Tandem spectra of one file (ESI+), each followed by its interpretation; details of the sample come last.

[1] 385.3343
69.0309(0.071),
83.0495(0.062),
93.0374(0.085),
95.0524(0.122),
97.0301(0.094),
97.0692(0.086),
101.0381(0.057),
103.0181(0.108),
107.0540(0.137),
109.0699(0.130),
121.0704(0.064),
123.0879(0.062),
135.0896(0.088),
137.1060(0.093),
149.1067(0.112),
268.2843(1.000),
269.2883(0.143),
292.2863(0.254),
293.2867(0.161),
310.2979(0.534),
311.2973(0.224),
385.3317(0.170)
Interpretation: Low-mass fragments fit 101.0381 C8H5+, 83.0495 C5H7O+. tR 5.5 min.

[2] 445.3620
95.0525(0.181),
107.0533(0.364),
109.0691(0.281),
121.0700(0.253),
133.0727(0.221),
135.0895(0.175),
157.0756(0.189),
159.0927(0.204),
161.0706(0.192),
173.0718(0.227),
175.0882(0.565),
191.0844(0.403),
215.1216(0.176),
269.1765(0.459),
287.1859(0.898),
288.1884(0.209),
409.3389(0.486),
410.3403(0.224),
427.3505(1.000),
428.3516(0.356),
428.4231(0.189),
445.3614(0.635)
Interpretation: Neutral losses: H2O to 427.3505, 2 H2O to 409.3389. Low-mass fragments fit 161.0706 C9H9N2O+, 157.0756 C10H9N2+. tR 5.5 min.

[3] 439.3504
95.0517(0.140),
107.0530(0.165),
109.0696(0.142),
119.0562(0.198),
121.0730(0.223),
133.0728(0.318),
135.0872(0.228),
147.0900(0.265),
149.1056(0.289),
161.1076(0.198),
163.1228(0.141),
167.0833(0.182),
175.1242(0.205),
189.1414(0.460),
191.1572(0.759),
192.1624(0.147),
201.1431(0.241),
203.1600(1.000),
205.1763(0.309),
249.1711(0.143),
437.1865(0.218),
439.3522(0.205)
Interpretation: Low-mass fragments fit 163.1228 C10H15N2+, 161.1076 C10H13N2+. tR 5.9 min.

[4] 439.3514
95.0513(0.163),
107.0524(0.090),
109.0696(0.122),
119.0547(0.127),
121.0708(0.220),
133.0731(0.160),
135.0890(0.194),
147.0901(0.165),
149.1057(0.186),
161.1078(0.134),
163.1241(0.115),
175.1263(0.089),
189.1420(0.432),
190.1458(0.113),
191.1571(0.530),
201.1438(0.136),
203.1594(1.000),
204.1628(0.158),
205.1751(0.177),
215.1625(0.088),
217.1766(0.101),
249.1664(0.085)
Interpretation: Low-mass fragments fit 161.1078 C10H13N2+. tR 5.9 min.

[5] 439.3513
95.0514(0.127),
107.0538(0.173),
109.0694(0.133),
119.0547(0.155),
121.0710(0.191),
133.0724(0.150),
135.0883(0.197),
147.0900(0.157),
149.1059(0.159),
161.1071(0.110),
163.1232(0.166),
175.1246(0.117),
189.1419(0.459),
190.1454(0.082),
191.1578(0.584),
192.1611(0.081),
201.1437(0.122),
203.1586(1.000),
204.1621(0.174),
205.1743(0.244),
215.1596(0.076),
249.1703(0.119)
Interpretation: Low-mass fragments fit 163.1232 C10H15N2+, 161.1071 C10H13N2+. tR 5.9 min.

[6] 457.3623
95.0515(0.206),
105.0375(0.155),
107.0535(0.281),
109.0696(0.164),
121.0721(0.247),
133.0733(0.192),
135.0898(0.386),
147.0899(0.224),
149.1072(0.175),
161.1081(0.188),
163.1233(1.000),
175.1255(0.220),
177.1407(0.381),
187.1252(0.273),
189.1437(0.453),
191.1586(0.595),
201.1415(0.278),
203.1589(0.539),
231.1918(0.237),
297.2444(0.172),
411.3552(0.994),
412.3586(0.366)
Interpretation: Neutral losses: CH2O2 to 411.3552. Low-mass fragments fit 163.1233 C10H15N2+, 149.1072 C9H13N2+. tR 5.9 min.

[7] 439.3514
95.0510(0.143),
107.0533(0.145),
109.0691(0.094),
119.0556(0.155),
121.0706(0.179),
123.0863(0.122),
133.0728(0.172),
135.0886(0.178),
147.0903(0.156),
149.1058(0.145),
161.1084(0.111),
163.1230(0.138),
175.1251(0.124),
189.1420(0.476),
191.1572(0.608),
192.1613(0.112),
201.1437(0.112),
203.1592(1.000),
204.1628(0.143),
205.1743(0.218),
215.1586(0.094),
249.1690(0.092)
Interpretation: Low-mass fragments fit 163.1230 C10H15N2+. tR 5.9 min.

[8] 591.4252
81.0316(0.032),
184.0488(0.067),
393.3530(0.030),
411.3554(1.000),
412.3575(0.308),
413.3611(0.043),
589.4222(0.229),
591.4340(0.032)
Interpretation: Tentative composition C35H59O7+. A better scan would help confirm this. Much of the strong signal is not assigned to this ion. tR 6.0 min.

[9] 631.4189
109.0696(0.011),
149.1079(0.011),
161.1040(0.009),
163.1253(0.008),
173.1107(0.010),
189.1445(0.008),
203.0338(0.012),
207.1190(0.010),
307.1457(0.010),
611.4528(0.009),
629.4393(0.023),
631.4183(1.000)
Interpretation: Tentative composition C35H60NaO8+. A better scan would help confirm this. tR 6.1 min.

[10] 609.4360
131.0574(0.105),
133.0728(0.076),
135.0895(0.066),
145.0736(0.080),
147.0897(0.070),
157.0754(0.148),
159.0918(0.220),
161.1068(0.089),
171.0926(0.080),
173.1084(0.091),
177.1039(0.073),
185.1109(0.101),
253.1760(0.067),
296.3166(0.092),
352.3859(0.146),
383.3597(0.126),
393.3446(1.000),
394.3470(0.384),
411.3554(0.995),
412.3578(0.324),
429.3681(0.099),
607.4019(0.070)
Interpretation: Low-mass fragments fit 161.1068 C10H13N2+, 159.0918 C10H11N2+. tR 6.1 min.

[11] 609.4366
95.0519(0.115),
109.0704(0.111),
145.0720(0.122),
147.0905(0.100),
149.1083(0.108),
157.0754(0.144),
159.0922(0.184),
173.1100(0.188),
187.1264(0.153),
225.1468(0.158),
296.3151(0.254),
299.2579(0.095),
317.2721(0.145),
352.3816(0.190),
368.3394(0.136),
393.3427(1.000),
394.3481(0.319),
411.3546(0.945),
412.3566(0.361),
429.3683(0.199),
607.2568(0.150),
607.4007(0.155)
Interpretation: Tentative composition C35H61O8+. Another ion of the same compound would help confirm this. tR 6.1 min.

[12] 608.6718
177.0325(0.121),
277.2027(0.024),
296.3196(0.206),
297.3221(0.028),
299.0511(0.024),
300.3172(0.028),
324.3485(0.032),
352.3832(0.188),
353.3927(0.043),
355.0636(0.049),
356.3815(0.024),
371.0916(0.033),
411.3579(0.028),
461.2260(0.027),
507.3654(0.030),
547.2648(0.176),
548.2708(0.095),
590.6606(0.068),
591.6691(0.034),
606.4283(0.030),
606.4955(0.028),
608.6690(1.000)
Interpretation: Neutral losses: H2O to 590.6606. tR 6.5 min.

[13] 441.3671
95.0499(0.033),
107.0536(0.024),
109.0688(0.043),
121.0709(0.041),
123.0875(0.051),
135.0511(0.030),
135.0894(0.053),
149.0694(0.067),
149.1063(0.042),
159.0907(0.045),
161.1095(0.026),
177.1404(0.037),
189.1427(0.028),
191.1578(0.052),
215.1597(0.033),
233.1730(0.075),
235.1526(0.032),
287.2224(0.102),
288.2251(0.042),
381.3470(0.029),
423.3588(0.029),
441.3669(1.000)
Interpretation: No annotation. tR 6.6 min.

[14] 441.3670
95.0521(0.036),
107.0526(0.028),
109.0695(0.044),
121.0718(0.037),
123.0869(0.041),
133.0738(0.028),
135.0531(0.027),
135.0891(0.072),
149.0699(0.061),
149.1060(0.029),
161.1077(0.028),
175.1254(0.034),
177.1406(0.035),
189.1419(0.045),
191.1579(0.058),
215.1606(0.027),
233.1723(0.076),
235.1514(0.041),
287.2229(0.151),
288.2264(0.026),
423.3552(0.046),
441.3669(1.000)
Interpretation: Neutral losses: H2O to 423.3552. Low-mass fragments fit 161.1077 C10H13N2+. tR 6.6 min.

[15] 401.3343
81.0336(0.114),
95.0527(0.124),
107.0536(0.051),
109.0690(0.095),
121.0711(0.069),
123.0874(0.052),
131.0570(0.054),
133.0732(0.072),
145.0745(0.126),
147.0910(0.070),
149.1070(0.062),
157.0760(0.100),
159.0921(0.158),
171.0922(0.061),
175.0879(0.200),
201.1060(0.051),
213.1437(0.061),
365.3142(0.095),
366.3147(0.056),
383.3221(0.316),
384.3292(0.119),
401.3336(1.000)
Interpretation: Neutral losses: H2O to 383.3221. Low-mass fragments fit 159.0921 C10H11N2+, 157.0760 C10H9N2+, 81.0336 C5H5O+. tR 6.6 min.

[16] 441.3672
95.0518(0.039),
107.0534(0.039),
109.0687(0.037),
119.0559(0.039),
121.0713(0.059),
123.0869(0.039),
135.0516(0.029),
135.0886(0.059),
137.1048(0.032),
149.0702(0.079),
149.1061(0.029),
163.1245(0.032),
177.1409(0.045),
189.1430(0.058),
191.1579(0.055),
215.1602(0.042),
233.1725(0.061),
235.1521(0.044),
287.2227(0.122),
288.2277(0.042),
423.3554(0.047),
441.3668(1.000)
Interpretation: Neutral losses: H2O to 423.3554. tR 6.6 min.

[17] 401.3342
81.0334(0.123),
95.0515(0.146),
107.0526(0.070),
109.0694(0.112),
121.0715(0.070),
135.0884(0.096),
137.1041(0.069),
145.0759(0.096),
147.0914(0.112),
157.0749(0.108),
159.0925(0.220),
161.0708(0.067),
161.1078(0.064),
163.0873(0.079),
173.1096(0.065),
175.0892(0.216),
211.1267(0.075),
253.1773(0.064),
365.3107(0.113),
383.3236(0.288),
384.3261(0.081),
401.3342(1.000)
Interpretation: Neutral losses: H2O to 383.3236. Low-mass fragments fit 147.0914 C9H11N2+, 145.0759 C9H9N2+, 81.0334 C5H5O+. tR 6.7 min.

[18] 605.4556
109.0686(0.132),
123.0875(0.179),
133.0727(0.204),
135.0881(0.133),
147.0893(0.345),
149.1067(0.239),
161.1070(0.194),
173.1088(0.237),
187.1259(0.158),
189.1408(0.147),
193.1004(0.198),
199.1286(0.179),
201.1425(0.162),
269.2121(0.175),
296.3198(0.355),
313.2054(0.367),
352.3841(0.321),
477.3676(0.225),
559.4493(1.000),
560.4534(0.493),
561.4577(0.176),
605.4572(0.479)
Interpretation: Neutral losses: CH2O2 to 559.4493. Low-mass fragments fit 161.1070 C10H13N2+. tR 6.7 min.

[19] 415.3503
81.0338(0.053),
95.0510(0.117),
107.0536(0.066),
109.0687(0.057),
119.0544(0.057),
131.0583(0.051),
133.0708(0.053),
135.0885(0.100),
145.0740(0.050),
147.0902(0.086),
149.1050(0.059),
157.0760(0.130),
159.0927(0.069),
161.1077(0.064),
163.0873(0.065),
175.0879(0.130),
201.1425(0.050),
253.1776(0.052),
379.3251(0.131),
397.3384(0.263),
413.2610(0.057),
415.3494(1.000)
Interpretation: Neutral losses: H2O to 397.3384. Low-mass fragments fit 161.1077 C10H13N2+, 157.0760 C10H9N2+, 81.0338 C5H5O+. tR 6.7 min.

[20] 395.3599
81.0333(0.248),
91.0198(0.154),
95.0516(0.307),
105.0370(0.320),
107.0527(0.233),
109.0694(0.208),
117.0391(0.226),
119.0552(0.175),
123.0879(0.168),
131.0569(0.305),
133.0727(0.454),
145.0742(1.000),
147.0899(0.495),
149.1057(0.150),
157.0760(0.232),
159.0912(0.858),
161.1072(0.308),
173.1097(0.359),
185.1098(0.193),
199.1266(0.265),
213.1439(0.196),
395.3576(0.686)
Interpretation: Low-mass fragments fit 161.1072 C10H13N2+, 157.0760 C10H9N2+, 81.0333 C5H5O+. tR 6.8 min.

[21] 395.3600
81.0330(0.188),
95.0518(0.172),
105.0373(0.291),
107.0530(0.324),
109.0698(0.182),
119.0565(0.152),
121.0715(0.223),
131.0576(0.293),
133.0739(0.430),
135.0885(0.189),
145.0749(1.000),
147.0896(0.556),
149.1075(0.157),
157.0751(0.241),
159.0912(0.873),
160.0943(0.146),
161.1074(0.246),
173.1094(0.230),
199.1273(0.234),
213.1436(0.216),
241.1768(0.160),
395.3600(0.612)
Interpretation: Low-mass fragments fit 161.1074 C10H13N2+, 149.1075 C9H13N2+. tR 6.8 min.

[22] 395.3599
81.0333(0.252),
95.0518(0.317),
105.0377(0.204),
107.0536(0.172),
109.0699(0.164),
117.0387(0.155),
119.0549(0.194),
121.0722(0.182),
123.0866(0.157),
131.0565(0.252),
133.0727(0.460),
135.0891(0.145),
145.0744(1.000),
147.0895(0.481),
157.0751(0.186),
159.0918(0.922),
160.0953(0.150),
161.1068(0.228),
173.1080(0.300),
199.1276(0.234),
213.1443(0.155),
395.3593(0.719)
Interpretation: Low-mass fragments fit 161.1068 C10H13N2+, 159.0918 C10H11N2+, 81.0333 C5H5O+. tR 6.9 min.

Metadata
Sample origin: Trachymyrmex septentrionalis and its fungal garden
MS platform: impact HD
Material: fungus garden
Extract: dichloromethane:methanol 2:1
Latitude and longitude as deposited: 39.87 N, 74.53 W
Dataset: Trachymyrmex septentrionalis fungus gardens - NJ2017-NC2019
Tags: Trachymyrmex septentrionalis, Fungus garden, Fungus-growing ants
